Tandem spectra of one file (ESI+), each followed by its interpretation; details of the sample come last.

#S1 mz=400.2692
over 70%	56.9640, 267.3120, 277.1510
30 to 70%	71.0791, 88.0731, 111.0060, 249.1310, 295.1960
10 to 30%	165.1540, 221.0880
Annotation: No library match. No confident formula. It comes off at 37.7 min.

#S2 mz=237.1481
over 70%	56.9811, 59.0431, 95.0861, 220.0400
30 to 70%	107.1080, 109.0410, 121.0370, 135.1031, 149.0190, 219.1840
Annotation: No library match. No confident formula. It comes off at 37.7 min.

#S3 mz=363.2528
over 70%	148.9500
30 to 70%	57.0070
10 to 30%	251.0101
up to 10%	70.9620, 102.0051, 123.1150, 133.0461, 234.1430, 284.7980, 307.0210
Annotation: Ion formula probably C22H35O4+. Much of the strong signal is not assigned to this ion. It comes off at 37.7 min.

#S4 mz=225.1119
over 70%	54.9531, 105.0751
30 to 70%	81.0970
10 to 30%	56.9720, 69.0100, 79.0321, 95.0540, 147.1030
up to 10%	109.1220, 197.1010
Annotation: Composition C12H17O4+; not identified further. This scan alone may not settle the call. It comes off at 37.7 min.

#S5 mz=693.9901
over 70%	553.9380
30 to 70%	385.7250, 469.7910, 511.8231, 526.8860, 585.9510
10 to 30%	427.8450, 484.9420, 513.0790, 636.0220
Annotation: Reads as inorganic or metal-containing ion. Estimated probability 0.65. It comes off at 37.7 min.

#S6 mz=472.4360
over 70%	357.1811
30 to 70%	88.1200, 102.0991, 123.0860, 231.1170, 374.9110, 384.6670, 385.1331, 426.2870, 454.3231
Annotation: Ion formula probably C28H58NO4+. This scan alone may not settle the call. Much of the strong signal is not assigned to this ion. It comes off at 37.7 min.

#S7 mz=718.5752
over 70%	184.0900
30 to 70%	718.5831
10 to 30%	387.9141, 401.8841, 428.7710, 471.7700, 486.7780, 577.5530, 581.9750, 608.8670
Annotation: Ion formula probably C40H81NO7P+. It comes off at 37.7 min.

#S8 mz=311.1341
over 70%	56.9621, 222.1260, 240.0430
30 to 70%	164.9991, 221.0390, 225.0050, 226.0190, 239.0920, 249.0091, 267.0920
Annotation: Reads as siloxane background ion. This scan alone may not settle the call. Estimated probability 0.93. It comes off at 37.7 min.

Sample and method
Organism or sample type: Homo sapiens
Instrument: Orbitrap Eclipse
Sample: material: plasma (NIST SRM 1950 reference material); method: MS/MS in quadrupole linear ion trap
Data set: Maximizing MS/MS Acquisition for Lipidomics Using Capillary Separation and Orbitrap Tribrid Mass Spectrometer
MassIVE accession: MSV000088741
